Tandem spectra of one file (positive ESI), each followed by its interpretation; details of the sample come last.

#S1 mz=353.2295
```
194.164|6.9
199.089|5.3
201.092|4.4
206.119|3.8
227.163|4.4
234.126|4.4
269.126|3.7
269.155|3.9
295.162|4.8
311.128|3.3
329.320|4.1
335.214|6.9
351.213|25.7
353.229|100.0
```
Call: Tentative composition C20H33O5+. A better scan would help confirm this. tR 4.2 min.

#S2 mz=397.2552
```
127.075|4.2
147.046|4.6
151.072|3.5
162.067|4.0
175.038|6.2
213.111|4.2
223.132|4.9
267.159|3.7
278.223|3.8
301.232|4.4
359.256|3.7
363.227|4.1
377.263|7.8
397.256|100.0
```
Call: Tentative composition C20H38NaO6+. Another ion of the same compound would help confirm this. tR 4.2 min.

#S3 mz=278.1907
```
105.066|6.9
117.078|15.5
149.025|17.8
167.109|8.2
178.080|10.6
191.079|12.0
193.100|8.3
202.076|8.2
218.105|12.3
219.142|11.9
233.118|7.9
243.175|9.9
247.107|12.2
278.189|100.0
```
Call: Tentative composition C20H24N+. A better scan would help confirm this. tR 4.2 min.

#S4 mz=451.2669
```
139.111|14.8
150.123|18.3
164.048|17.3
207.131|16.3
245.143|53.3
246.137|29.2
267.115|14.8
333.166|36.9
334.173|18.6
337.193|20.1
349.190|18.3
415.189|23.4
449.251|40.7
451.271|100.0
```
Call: Fragments with one fitting formula: 150.123 C5H16N3O2+. tR 4.3 min.

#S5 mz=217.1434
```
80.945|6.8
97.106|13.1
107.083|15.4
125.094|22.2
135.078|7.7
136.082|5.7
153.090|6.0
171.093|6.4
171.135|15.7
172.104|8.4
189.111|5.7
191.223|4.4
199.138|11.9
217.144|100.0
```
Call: C11H21O4+; most likely C11H20O4 as [M+H]+. No structure assigned. tR 4.3 min.

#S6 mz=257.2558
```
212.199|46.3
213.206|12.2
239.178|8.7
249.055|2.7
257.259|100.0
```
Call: Tentatively N-[3-(dimethylamino)propyl]decanamide, CCCCCCCCCC(=O)NCCCN(C)C (C15H32N2O, [M+H]+). A better scan would help confirm this. Estimated probability 0.65. tR 4.3 min.
Candidates for C15H32N2O [M+H]+, with the chance of each: 65% N-[3-(dimethylamino)propyl]decanamide, CCCCCCCCCC(=O)NCCCN(C)C; 35% none of these
Fragment ions: m/z 257.259 C15H33N2O+ (precursor); m/z 212.199 C13H26NO+ (loss of C2H7N)

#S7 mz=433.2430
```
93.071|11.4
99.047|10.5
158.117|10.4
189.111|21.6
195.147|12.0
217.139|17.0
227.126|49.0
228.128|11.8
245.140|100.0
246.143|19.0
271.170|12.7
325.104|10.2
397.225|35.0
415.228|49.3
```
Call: Tentative composition C21H37O9+. tR 4.3 min.

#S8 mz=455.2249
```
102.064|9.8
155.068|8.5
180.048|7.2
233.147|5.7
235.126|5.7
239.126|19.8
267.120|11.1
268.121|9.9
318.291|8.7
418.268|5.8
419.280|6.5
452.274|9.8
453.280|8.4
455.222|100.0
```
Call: Tentative composition C21H36NaO9+. Another ion of the same compound would help confirm this. tR 4.3 min.

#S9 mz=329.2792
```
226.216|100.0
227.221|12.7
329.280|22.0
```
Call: The ion is C18H37N2O3+. Estimated probability 0.99. tR 4.3 min.
Candidates for C18H37N2O3 [M]+, with the chance of each: 30% carboxymethyl-dimethyl-[3-(undecanoylamino)propyl]azanium, CCCCCCCCCCC(=O)NCCC[N+](C)(C)CC(=O)O; 70% none of these
Fragment ions: m/z 329.280 C18H37N2O3+ (precursor); m/z 226.216 C14H28NO+ (loss of C4H9NO2)

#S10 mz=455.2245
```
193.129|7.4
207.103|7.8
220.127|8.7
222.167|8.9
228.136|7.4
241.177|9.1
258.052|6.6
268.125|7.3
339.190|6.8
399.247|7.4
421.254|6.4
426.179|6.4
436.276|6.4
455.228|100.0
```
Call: Tentative composition C21H36NaO9+. Another ion of the same compound would help confirm this. tR 4.3 min.

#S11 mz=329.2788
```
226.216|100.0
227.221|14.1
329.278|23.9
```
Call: The ion is C18H37N2O3+. Estimated probability 0.99. tR 4.4 min.
Candidates for C18H37N2O3 [M]+, with the chance of each: 30% carboxymethyl-dimethyl-[3-(undecanoylamino)propyl]azanium, CCCCCCCCCCC(=O)NCCC[N+](C)(C)CC(=O)O; 70% none of these
Fragment ions: m/z 329.278 C18H37N2O3+ (precursor); m/z 226.216 C14H28NO+ (loss of C4H9NO2)

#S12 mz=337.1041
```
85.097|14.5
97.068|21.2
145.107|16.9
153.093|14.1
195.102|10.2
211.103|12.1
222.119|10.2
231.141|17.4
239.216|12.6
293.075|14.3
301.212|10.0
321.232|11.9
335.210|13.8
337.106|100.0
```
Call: The ion is C18H18NaO5+. Another ion of the same compound would help confirm this. tR 4.4 min.

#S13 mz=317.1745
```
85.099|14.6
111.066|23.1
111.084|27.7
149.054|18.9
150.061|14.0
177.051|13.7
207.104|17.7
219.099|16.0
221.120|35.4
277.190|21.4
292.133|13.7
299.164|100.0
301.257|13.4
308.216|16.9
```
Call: Tentative composition C19H25O4+. Some main peaks are unassigned, so the spectrum may be mixed. tR 4.4 min.

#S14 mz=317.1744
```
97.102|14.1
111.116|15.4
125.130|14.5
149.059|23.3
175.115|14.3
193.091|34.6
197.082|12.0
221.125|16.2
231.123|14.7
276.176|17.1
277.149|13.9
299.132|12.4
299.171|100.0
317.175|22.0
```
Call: Tentative composition C19H25O4+. A better scan would help confirm this. Some main peaks are unassigned, so the spectrum may be mixed. tR 4.5 min.

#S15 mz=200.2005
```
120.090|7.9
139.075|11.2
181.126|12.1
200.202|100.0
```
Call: The ion is C12H26NO+. tR 4.5 min.

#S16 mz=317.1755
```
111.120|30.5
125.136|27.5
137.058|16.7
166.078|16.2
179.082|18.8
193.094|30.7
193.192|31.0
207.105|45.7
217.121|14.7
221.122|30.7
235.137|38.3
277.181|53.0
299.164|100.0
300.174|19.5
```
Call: Tentative composition C19H25O4+. A better scan would help confirm this. Some main peaks are unassigned, so the spectrum may be mixed. tR 4.6 min.

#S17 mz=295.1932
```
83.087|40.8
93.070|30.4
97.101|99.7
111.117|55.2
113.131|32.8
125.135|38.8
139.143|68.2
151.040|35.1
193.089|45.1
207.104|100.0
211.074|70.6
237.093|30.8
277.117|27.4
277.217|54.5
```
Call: Fragments with one fitting formula: 111.117 C8H15+, 97.101 C7H13+, 93.070 C7H9+, 83.087 C6H11+. tR 4.6 min.

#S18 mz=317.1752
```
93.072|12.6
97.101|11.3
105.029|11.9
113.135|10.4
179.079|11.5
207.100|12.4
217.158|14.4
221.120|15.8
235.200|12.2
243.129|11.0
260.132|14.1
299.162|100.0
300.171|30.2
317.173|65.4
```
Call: Tentative composition C14H30NaO4S+. Another ion of the same compound would help confirm this. tR 4.6 min.

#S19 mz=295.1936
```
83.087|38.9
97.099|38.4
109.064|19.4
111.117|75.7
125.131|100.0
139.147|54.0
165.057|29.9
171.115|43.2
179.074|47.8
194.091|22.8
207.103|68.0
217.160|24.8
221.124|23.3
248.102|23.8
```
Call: C14H31O4S+; most likely C14H30O4S as [M+H]+. No structure assigned. Some main peaks are unassigned, so the spectrum may be mixed. tR 4.6 min.

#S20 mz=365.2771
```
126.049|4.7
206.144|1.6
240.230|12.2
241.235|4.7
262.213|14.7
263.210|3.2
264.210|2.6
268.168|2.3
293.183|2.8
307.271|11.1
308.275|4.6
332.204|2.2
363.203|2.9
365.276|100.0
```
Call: Tentatively Lauramidopropyl betaine, CCCCCCCCCCCC(=O)NCCC[N+](C)(C)CC(=O)[O-] or a related isomer (C19H38N2O3, [M+Na]+). A better scan would help confirm this. Estimated probability 0.57. tR 4.6 min.
Candidates for C19H38N2O3 [M+Na]+, with the chance of each: 57% Lauramidopropyl betaine, CCCCCCCCCCCC(=O)NCCC[N+](C)(C)CC(=O)[O-]; 3% methyl (2S)-6-amino-2-(dodecanoylamino)hexanoate, CCCCCCCCCCCC(=O)NC(CCCCN)C(=O)OC; 40% none of these
Fragment ions: m/z 365.276 C19H38N2NaO3+ (precursor); m/z 307.271 C17H36N2NaO+ (loss of C2H2O2); m/z 293.183 C14H26N2NaO3+ (loss of C5H12); m/z 262.213 C15H29NNaO+ (loss of C4H9NO2); m/z 240.230 C15H30NO+ (loss of C4H8NNaO2)

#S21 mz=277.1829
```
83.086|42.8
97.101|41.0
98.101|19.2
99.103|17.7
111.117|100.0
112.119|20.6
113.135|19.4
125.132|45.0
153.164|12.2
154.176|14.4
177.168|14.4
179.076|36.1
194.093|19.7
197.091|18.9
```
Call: Tentative composition C14H29O3S+. Estimated probability 0.81. tR 4.7 min.
Fragment ions: m/z 153.164 C11H21+ (loss of C3H8O3S); m/z 125.132 C9H17+ (loss of C5H12O3S); m/z 111.117 C8H15+ (loss of C6H14O3S); m/z 97.101 C7H13+ (loss of C7H16O3S); m/z 83.086 C6H11+ (loss of C8H18O3S)

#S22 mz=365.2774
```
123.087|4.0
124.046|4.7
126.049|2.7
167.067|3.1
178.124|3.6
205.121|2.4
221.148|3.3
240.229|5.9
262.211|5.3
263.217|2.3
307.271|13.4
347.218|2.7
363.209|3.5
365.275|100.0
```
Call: Lauramidopropyl betaine, CCCCCCCCCCCC(=O)NCCC[N+](C)(C)CC(=O)[O-] or a close isomer (C19H38N2O3, [M+Na]+). tR 4.7 min.

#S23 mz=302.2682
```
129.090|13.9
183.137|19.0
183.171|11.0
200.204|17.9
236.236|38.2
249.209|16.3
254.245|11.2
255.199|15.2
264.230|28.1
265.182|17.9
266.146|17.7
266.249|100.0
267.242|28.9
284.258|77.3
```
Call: C17H36NO3+; most likely C17H35NO3 as [M+H]+. No structure assigned. Estimated probability 0.72. tR 4.8 min.
Candidates for C17H35NO3 [M+H]+, with the chance of each: 12% 2-dodecyl-5-(hydroxymethyl)pyrrolidine-3,4-diol, CCCCCCCCCCCCC1NC(CO)C(O)C1O; 11% 2-(1-hydroxytridecyl)pyrrolidine-3,4-diol, CCCCCCCCCCCCC(O)C1NCC(O)C1O; 10% 2-(hydroxymethyl)-6-undecylpiperidine-3,4-diol, CCCCCCCCCCCC1CC(O)C(O)C(CO)N1; 67% none of these
Fragment ions: m/z 284.258 C17H34NO2+ (loss of H2O); m/z 266.249 C17H32NO+ (loss of 2 H2O); m/z 254.245 C16H32NO+ (loss of CH4O2); m/z 236.236 C16H30N+ (loss of CH6O3); m/z 129.090 C7H13O2+ (loss of C10H23NO)

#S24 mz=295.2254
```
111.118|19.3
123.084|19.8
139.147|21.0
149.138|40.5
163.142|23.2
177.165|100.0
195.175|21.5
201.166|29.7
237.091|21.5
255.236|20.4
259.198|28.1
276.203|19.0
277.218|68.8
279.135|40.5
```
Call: The ion is C18H31O3+. Some main peaks are unassigned, so the spectrum may be mixed. tR 4.8 min.

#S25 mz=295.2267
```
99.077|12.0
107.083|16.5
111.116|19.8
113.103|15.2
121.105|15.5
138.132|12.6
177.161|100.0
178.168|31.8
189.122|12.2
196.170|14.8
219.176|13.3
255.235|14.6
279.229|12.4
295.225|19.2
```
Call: Tentative composition C18H31O3+. Some main peaks are unassigned, so the spectrum may be mixed. tR 4.9 min.

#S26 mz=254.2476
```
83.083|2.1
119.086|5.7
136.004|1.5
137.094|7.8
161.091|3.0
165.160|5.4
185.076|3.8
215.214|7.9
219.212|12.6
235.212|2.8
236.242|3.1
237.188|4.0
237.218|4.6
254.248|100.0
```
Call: The ion is C16H32NO+. tR 4.9 min.

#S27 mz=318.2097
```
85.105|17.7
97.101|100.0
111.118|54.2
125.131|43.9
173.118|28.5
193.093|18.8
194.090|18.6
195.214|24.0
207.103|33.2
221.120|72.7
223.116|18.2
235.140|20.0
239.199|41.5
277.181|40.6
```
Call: Tentative composition C16H32NO3S+. A better scan would help confirm this. Estimated probability 0.89. tR 4.9 min.
Fragment ions: m/z 277.181 C14H29O3S+ (loss of C2H3N); m/z 239.199 C15H27O2+ (loss of CH5NOS); m/z 223.116 C13H19OS+ (loss of C3H13NO2); m/z 221.120 C10H21O3S+ (loss of C6H11N); m/z 173.118 C9H17O3+ (loss of C7H15NS); m/z 125.131 C9H17+ (loss of C7H15NO3S); m/z 97.101 C7H13+

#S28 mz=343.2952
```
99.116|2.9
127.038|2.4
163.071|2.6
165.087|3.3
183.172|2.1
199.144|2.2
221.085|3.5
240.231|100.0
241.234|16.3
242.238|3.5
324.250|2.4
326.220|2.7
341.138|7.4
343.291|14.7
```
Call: The ion is C19H39N2O3+. A better scan would help confirm this. Estimated probability 0.97. tR 5.0 min.
Fragment ions: m/z 343.291 C19H39N2O3+ (precursor); m/z 240.231 C15H30NO+ (loss of C4H9NO2)

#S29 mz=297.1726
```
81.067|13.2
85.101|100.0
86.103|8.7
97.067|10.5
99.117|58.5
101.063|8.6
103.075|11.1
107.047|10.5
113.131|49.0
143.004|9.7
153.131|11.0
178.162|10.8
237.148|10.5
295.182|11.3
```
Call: Fragments with one fitting formula: 99.117 C7H15+, 85.101 C6H13+. tR 5.0 min.

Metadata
Organism or sample type: Homo sapiens
Acquired on: maXis
Preparation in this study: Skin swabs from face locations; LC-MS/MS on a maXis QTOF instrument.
Sample: material: facial skin swab; treatment: Colgate facial cleanser; time: day 1, 24 hours after first use
Project: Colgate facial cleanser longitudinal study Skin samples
